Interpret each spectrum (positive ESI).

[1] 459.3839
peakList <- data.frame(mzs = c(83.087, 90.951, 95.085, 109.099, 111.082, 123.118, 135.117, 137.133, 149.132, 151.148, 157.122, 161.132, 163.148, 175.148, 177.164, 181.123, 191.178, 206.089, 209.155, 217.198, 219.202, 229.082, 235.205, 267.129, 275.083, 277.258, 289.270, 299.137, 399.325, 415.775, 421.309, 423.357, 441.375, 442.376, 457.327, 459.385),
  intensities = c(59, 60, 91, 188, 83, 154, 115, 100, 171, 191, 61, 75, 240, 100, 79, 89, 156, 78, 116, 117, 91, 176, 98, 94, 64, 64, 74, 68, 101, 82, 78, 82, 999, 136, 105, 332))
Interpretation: Ion formula C30H51O3+; adduct and structure open. tR 10.6 min.

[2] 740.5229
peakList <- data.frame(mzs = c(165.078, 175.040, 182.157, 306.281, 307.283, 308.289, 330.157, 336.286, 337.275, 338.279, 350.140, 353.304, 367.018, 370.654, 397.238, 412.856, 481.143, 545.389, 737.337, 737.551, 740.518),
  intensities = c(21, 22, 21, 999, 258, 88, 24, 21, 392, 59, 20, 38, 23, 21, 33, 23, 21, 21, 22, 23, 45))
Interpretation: Ion formula C41H75NO8P+; adduct and structure open. A better scan would help confirm this. tR 10.6 min.

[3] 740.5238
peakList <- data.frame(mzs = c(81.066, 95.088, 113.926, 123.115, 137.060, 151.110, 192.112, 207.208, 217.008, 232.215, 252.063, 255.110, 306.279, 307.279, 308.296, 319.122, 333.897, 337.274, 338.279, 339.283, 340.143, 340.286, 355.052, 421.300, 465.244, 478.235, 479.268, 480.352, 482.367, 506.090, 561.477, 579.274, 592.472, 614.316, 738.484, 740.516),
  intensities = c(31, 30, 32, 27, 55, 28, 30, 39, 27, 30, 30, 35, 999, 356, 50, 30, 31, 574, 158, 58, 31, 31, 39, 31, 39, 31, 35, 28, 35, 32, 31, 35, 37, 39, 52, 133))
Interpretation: [M+H]+ of C41H74NO8P; a weak lead is LNAPE 18:2/N-18:2, CCCCCC=CCC=CCCCCCCCC(=O)NCCOP(=O)(O)OCC(O)COC(=O)CCCCCCCC=CCC=CCCCCC or something close to it. Class: Glycerophospholipids. tR 10.6 min.
Structure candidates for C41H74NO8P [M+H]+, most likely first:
0.52 LNAPE 18:2/N-18:2, CCCCCC=CCC=CCCCCCCCC(=O)NCCOP(=O)(O)OCC(O)COC(=O)CCCCCCCC=CCC=CCCCCC
0.48 other
Peak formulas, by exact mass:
m/z 137.060 C8H9O2+
m/z 306.279 C20H36NO+
m/z 337.274 C21H37O3+
m/z 740.516 C41H75NO8P+ precursor

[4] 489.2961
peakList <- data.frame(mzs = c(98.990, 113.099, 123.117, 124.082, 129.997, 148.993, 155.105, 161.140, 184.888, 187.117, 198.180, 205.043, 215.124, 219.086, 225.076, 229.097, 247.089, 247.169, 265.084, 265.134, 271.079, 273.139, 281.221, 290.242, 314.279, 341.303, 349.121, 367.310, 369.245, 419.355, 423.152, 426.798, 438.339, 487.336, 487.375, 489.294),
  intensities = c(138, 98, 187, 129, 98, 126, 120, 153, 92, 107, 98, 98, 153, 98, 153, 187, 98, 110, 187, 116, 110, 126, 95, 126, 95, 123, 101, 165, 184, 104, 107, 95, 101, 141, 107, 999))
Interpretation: Best ion formula, uncertain: C27H41N2O6+. A better scan would help confirm this. tR 10.6 min.

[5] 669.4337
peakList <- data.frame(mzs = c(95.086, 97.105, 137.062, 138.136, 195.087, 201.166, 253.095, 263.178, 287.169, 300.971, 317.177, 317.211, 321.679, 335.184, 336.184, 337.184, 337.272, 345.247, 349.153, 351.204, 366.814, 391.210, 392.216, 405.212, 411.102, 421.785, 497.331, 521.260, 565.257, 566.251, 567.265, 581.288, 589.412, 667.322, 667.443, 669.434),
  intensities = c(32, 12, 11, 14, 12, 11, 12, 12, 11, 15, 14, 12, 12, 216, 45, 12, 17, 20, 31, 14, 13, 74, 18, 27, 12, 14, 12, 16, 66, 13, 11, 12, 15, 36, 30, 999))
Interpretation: Best ion formula, uncertain: C40H61O8+. A better scan would help confirm this. tR 10.6 min.

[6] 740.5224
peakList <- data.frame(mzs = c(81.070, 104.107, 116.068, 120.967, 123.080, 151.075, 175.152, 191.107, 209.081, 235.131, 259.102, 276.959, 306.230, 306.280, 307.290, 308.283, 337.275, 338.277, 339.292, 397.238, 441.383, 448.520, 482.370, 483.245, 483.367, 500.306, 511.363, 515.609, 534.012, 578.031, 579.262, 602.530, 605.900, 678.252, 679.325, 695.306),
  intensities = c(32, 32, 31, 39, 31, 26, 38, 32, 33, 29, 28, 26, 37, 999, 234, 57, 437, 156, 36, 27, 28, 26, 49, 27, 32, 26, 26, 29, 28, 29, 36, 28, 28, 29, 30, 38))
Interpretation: Ion formula C41H75NO8P+; adduct and structure open. tR 10.6 min.

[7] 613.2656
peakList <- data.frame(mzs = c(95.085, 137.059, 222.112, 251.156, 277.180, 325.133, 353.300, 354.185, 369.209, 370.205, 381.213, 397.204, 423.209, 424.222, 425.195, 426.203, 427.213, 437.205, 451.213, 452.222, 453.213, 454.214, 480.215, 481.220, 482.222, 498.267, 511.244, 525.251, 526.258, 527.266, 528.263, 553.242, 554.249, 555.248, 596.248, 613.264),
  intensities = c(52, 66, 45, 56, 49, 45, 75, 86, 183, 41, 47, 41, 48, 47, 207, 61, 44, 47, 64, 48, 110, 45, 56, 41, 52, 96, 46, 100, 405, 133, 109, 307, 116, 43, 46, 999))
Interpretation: Best ion formula, uncertain: C34H37N4O7+. tR 10.7 min.
Peak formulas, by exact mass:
m/z 95.085 C7H11+
m/z 137.059 C8H9O2+
m/z 222.112 C12H16NO3+
m/z 277.180 C17H25O3+
m/z 325.133 C22H17N2O+
m/z 354.185 C25H24NO+
m/z 369.209 C26H27NO+•
m/z 370.205 C25H26N2O+•
m/z 381.213 C18H29N4O5+
m/z 397.204 C27H27NO2+•
m/z 424.222 C24H30N3O4+
m/z 425.195 C25H29O6+
m/z 426.203 C23H28N3O5+
m/z 427.213 C26H27N4O2+
m/z 451.213 C28H27N4O2+
m/z 452.222 C30H30NO3+
m/z 453.213 C24H29N4O5+
m/z 481.220 C26H31N3O6+•
m/z 482.222 C33H28N3O+
m/z 525.251 C33H35NO5+•
m/z 526.258 C33H36NO5+ loss of CHN3O2
m/z 613.264 C34H37N4O7+ precursor

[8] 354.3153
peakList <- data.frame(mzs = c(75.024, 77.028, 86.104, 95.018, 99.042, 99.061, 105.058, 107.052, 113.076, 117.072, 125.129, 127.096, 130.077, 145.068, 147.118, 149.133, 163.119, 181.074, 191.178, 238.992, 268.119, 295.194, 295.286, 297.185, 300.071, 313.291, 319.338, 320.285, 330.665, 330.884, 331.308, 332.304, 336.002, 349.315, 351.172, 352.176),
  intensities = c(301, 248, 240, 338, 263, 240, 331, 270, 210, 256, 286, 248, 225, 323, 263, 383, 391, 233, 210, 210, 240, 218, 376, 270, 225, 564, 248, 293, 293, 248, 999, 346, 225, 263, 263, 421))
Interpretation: By mass alone: 149.133 C11H17+. No formula scored well. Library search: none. tR 10.6 min.

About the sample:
Sample origin: Citrus sinensis
Acquired on: maXis 4G
Preparation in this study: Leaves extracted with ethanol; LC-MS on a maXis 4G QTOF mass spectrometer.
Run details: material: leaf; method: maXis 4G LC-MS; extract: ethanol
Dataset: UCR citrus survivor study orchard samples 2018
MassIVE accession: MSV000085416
